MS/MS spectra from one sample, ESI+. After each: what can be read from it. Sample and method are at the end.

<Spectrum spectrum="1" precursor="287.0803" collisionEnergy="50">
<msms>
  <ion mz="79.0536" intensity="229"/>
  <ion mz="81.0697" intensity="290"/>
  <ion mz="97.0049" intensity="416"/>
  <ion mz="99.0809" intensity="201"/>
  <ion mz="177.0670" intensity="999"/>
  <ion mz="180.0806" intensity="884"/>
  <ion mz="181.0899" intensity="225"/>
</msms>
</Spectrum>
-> Ion C9H21O6P2+, likely [M+H]+ of C9H20O6P2; structure open. Observed at 119 s.
Fragment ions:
- 177.0670 C7H14O3P+
- 99.0809 C6H11O+
- 97.0049 CH6O3P+
- 81.0697 C6H9+
- 79.0536 C6H7+
Ranked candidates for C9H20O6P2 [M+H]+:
- CCC1(COP(C)(=O)OC)COP(C)(=O)OC1, p=38%
- none of these, p=62%

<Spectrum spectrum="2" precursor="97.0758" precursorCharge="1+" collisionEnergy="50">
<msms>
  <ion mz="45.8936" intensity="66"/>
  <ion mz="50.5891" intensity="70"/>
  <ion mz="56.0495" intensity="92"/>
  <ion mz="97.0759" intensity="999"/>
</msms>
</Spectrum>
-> Composition C5H9N2+; not identified further. A better scan would help confirm this. Observed at 119 s.

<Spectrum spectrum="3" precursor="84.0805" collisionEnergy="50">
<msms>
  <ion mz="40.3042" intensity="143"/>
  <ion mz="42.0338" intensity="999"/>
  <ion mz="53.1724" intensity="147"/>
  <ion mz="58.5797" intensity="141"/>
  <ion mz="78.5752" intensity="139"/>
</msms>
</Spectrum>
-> Composition C5H10N+; not identified further. A better scan would help confirm this. Observed at 120 s.
Fragment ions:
- 42.0338 C2H4N+

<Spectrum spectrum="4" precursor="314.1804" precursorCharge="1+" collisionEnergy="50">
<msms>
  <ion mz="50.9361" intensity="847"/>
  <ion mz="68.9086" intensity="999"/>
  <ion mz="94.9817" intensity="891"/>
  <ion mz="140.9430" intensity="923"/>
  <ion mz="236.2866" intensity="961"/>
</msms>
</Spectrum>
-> Ion formula probably C12H28NO8+. A better scan would help confirm this. Much of the strong signal is not assigned to this ion. Observed at 118 s.

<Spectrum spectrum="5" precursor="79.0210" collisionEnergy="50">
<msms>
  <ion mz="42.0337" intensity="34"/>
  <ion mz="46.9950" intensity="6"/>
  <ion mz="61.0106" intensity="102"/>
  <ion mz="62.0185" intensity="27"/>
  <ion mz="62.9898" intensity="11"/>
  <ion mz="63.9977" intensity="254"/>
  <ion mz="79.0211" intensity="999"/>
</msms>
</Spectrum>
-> [M+H]+ of C2H6OS, probably Dimethyl sulfoxide, C[S+](C)[O-]. Observed at 120 s.
Fragment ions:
- 79.0211 C2H7OS+ (precursor)
- 62.9898 CH3OS+
- 61.0106 C2H5S+
Ranked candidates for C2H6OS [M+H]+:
- Dimethyl sulfoxide, C[S+](C)[O-], p=78%
- none of these, p=22%

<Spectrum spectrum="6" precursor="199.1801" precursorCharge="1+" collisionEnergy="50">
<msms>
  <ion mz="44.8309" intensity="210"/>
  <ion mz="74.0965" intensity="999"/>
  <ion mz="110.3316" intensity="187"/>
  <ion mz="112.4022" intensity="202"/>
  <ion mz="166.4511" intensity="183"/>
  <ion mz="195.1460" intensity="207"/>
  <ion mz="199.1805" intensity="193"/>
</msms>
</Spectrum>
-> Ion C11H23N2O+, likely [M+H]+ of C11H22N2O; structure open. Likely class: Organic carbonic acids and derivatives. A better scan would help confirm this. Observed at 119 s.
Fragment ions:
- 199.1805 C11H23N2O+ (precursor)
- 74.0965 C4H12N+
Ranked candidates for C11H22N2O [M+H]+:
- 3-cyclohexyl-1,1-diethylurea, CCN(CC)C(=O)NC1CCCCC1, p=37%
- none of these, p=63%

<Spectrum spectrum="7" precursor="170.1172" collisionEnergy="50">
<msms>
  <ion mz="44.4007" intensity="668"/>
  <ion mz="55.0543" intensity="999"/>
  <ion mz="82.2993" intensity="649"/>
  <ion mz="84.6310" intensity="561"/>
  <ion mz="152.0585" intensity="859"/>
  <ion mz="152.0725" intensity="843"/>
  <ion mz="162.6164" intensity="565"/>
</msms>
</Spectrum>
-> Composition C9H16NO2+; not identified further. Much of the strong signal is not assigned to this ion. The spectrum may be mixed. Observed at 119 s.

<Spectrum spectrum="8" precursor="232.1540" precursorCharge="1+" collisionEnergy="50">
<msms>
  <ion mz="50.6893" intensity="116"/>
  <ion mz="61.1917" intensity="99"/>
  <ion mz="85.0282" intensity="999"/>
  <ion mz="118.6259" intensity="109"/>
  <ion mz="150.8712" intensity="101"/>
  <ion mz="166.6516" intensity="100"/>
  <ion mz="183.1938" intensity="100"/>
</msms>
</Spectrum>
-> Composition C11H22NO4+; not identified further. Observed at 119 s.
Fragment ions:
- 85.0282 C4H5O2+

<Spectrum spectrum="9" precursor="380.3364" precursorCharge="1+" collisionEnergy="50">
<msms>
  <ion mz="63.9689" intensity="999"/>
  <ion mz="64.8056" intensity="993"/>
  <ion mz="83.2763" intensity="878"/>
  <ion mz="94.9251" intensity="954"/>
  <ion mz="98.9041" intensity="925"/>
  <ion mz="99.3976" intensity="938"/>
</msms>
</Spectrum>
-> Ion formula probably C20H46NO5+. A better scan would help confirm this. Much of the strong signal is not assigned to this ion. Observed at 119 s.

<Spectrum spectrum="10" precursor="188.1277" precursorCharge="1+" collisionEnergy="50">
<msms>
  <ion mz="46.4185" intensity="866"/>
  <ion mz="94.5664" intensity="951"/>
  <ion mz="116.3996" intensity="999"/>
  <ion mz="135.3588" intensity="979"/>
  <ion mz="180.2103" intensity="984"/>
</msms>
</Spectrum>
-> Ion formula probably C9H18NO3+. A better scan would help confirm this. Much of the strong signal is not assigned to this ion. Observed at 119 s.

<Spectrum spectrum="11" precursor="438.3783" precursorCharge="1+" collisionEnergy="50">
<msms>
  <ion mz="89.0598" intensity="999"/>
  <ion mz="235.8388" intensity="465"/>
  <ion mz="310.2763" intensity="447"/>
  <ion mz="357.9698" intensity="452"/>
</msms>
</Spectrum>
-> Ion formula probably C23H52NO6+. A better scan would help confirm this. Observed at 119 s.

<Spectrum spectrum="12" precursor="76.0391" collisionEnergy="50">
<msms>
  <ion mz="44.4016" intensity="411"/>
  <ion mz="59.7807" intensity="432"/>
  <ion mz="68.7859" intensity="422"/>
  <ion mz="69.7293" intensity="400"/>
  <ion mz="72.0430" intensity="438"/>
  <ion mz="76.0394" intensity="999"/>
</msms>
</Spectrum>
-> Ion formula probably C2H6NO2+. A better scan would help confirm this. Much of the strong signal is not assigned to this ion. Observed at 119 s.

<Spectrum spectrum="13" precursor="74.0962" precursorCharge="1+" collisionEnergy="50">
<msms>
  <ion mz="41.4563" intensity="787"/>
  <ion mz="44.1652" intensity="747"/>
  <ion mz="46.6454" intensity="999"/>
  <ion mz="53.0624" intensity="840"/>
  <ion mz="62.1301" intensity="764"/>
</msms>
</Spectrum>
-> Composition C4H12N+; not identified further. A better scan would help confirm this. Much of the strong signal is not assigned to this ion. Observed at 119 s.

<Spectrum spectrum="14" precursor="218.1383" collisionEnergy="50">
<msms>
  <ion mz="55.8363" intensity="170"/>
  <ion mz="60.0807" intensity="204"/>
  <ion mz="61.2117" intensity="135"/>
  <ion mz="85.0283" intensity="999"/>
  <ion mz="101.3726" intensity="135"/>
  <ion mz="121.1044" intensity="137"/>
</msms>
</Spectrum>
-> Composition C10H20NO4+; not identified further. Observed at 120 s.
Fragment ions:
- 85.0283 C4H5O2+
- 60.0807 C3H10N+

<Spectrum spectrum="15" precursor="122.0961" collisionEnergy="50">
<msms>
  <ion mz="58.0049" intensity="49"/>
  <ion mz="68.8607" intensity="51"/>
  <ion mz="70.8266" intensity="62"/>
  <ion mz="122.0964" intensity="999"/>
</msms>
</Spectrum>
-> Composition C8H12N+; not identified further. A better scan would help confirm this. Observed at 120 s.

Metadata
Organism: Homo sapiens (uninfected)
Mass spectrometer: Thermo Orbitrap Exploris 240
This injection: time: 8 h; health: uninfected; material: red blood cells; treatment: vehicle (DMSO); chromatography: HILIC; Atlantis Premier BEH Z-HILIC (100 x 2.1mm, 1.7um)
Data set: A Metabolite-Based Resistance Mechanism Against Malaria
